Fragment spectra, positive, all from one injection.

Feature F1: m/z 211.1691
# Tall [above 25% of base peak]
95.0856 [C7H11+], 99.0440 [C5H7O2+], 105.0699 [C8H9+], 107.0855 [C8H11+], 109.1012 [C8H13+], 133.1012 [C10H13+ loss of C3H10O2], 135.1168 [C10H15+ loss of C3H8O2], 153.0911 [C9H13O2+ loss of C4H10], 166.1228
# Medium [5-25%]
71.0494 [C4H7O+], 81.0701 [C6H9+], 109.0648 [C7H9O+], 119.0855, 175.1482 [C13H19+ loss of 2 H2O]
What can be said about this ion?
Ion C13H23O2+, likely [M+H]+ of C13H22O2; structure open. Retention time: 3.8 min.

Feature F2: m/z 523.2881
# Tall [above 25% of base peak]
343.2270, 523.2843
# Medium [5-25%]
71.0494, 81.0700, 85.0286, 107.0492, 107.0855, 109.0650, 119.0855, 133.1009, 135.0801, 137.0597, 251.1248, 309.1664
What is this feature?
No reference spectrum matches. Formula: undetermined. Fragments with one fitting formula: 135.0801 C9H11O+, 133.1009 C10H13+, 119.0855 C9H11+, 109.0650 C7H9O+, 107.0855 C8H11+, 107.0492 C7H7O+, 85.0286 C4H5O2+, 81.0700 C6H9+, 71.0494 C4H7O+. Retention time: 3.8 min.

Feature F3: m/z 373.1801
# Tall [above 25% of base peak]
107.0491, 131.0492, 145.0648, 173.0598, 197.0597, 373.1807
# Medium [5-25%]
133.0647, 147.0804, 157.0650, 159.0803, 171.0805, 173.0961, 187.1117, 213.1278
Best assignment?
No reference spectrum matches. Formula candidates: C25H25O3+ (97% of fragment height). Under C25H25O3+: main product ions: 213.1278 C15H17O+, 197.0597 C13H9O2+, 187.1117 C13H15O+, 173.0961 C12H13O+, 173.0598 C11H9O2+, 171.0805 C12H11O+, 159.0803 C11H11O+, 157.0650 C11H9O+, 147.0804 C10H11O+, 145.0648 C10H9O+, 133.0647 C9H9O+, 131.0492 C9H7O+, 107.0491 C7H7O+. Retention time: 3.8 min.

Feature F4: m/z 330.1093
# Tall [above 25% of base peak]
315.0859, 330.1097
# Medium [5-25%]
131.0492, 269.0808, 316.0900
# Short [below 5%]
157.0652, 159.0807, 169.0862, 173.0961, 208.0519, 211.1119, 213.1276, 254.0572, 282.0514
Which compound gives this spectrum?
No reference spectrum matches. Formula candidates: C14H21NO6P+ (84% of fragment height). Under C14H21NO6P+: main product ions: 173.0961 C12H13O+, 169.0862 C9H13O3+, 131.0492 C9H7O+. Retention time: 3.8 min.

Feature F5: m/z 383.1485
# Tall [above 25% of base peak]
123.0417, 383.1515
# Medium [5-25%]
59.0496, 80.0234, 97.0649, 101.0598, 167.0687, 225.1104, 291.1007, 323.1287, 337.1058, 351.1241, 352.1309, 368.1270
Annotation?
Tentative composition C22H23O6+. Another ion of the same compound would help confirm this. Retention time: 3.8 min.

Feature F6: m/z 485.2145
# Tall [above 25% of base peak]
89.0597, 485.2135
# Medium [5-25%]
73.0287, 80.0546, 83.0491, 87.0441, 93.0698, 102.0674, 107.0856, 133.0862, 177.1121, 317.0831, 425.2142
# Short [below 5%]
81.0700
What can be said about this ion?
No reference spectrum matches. Formula candidates: C25H34NaO8+ (87% of fragment height). Fragments with one fitting formula: 133.0862 C6H13O3+, 107.0856 C8H11+, 93.0698 C7H9+, 89.0597 C4H9O2+, 87.0441 C4H7O2+, 83.0491 C5H7O+, 81.0700 C6H9+, 73.0287 C3H5O2+. Retention time: 3.8 min.

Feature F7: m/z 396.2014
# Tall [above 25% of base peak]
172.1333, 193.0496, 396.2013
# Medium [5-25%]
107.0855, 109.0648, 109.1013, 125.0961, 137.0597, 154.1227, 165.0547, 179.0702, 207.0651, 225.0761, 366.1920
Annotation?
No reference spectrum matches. Formula candidates: C20H30NO7+ (100% of fragment height). Under C20H30NO7+: fragments: 366.1920 C19H28NO6+, 225.0761 C11H13O5+, 207.0651 C11H11O4+, 193.0496 C10H9O4+, 179.0702 C10H11O3+, 172.1333 C9H18NO2+, 165.0547 C9H9O3+, 154.1227 C9H16NO+, 137.0597 C8H9O2+, 125.0961 C8H13O+, 109.1013 C8H13+, 109.0648 C7H9O+, 107.0855 C8H11+. Mass differences fit CH2O to 366.1920. Retention time: 3.8 min.

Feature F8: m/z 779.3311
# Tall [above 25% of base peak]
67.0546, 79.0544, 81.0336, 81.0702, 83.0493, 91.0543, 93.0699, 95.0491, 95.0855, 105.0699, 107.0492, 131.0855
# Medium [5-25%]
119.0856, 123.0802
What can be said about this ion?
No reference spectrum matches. Formula: undetermined. Fragments with one fitting formula: 131.0855 C10H11+, 123.0802 C8H11O+, 119.0856 C9H11+, 107.0492 C7H7O+, 105.0699 C8H9+, 95.0855 C7H11+, 95.0491 C6H7O+, 93.0699 C7H9+, 91.0543 C7H7+, 83.0493 C5H7O+, 81.0702 C6H9+, 81.0336 C5H5O+, 79.0544 C6H7+, 67.0546 C5H7+. Retention time: 3.8 min.

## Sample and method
Acquired on: Q Exactive
Run type: blank
Method: C18 RP-UHPLC Q Exactive positive
Study: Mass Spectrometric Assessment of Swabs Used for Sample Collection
